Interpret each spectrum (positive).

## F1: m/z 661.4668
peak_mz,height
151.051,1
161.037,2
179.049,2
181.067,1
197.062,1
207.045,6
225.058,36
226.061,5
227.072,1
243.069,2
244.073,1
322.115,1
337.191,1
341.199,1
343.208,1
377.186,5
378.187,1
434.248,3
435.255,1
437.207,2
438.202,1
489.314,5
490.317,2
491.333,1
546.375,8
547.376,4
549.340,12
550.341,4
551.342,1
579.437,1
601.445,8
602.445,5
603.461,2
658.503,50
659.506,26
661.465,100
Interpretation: Tentative composition C37H66NaO8+. Retention 10.3 min.

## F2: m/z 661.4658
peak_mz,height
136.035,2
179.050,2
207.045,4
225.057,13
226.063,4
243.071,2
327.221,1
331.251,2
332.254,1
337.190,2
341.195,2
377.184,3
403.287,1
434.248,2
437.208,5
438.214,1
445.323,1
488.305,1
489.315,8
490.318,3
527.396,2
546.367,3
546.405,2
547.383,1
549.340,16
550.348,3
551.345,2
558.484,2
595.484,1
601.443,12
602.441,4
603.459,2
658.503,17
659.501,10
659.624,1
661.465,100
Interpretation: Tentative composition C37H66NaO8+. Retention 10.3 min.

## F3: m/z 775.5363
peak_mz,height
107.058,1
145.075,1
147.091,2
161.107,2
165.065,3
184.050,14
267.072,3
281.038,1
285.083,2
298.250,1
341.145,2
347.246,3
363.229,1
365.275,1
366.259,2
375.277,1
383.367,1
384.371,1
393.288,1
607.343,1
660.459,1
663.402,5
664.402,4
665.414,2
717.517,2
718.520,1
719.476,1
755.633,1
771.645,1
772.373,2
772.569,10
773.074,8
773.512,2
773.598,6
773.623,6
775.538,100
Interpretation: Small ions: 161.107 C10H13N2+, 145.075 C9H9N2+. Retention 10.5 min.

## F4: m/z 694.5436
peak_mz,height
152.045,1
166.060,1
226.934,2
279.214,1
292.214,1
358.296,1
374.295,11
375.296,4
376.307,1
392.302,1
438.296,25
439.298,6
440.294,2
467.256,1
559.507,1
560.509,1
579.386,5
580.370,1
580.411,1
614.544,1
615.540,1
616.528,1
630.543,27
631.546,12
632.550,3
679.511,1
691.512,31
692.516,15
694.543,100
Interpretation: Likely inorganic or metal-containing ion. This scan alone may not settle the call. Estimated probability 0.76. Retention 10.7 min.

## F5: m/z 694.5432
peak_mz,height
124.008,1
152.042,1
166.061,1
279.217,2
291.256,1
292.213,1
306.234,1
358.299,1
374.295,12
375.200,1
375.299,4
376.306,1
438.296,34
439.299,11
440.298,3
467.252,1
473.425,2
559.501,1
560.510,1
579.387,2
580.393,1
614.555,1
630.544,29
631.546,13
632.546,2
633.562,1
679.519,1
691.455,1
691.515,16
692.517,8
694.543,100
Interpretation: Likely inorganic or metal-containing ion. This scan alone may not settle the call. Estimated probability 0.74. Retention 10.8 min.

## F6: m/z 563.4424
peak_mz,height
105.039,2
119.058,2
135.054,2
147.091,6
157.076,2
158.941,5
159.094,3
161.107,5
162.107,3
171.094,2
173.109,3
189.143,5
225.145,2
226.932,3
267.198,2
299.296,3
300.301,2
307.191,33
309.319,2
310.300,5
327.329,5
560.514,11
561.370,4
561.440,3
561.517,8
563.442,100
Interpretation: Small ions: 161.107 C10H13N2+, 157.076 C10H9N2+. Retention 11.0 min.

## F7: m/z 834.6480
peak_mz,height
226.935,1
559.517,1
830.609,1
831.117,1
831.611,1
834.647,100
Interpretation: Tentative composition C47H89NNaO9+. This ion alone may not settle the call. Retention 11.2 min.

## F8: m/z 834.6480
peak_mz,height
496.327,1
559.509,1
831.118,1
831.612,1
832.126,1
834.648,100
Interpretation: Tentative composition C47H89NNaO9+. This ion alone may not settle the call. Retention 11.2 min.

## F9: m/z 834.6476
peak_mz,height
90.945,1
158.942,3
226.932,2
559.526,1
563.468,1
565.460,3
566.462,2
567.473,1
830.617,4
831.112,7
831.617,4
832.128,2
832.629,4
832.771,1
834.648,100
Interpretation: Tentative composition C47H89NNaO9+. This ion alone may not settle the call. Retention 11.2 min.

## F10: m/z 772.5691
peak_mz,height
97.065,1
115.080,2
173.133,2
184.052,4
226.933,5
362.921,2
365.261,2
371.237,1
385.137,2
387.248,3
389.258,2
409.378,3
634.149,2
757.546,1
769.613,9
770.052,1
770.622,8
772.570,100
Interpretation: Small ions: 173.133 C13H17+, 97.065 C6H9O+. Retention 11.9 min.

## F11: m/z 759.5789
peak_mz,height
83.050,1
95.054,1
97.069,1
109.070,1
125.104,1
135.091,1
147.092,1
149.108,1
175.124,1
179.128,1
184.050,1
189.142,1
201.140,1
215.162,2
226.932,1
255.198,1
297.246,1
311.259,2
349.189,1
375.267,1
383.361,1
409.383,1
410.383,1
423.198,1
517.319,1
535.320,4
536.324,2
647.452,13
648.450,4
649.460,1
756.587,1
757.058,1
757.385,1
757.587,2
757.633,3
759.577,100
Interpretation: Small ions: 147.092 C9H11N2+, 135.091 C8H11N2+. Retention 12.0 min.

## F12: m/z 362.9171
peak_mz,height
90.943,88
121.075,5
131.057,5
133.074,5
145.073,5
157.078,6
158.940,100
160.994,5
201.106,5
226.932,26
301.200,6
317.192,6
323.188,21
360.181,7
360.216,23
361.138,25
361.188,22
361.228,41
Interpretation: Likely inorganic or metal-containing ion. Estimated probability 0.80. Retention 12.1 min.

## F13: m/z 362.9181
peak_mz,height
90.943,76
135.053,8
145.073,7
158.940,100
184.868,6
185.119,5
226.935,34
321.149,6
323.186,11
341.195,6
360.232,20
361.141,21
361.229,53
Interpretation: Likely inorganic or metal-containing ion. Estimated probability 0.80. Retention 12.2 min.

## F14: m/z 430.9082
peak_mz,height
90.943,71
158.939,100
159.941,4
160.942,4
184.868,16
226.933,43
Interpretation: Likely inorganic or metal-containing ion. Estimated probability 0.80. Retention 12.2 min.

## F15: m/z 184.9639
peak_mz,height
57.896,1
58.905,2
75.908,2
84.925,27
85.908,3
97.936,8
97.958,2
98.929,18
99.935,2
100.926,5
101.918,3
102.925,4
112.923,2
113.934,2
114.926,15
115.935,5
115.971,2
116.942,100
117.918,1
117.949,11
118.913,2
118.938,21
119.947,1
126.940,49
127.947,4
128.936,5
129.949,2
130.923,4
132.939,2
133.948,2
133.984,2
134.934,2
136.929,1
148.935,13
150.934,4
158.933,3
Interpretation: Likely inorganic or metal-containing ion. Estimated probability 0.80. Retention 12.3 min.

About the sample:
Species: Sarcophyton glaucum
Acquired on: maXis
Latitude and longitude as deposited: 7.26 N, 134.52 E
Method: C18 reverse phase, ESI positive, maXis
Strain: S. glaucum clade F
Setting: Short Drop-Off, outer slope
Material: soft coral crude extract
Extract: dichloromethane-methanol (1:1)
Title: Sarcophyton coral samples from Palau
Tags: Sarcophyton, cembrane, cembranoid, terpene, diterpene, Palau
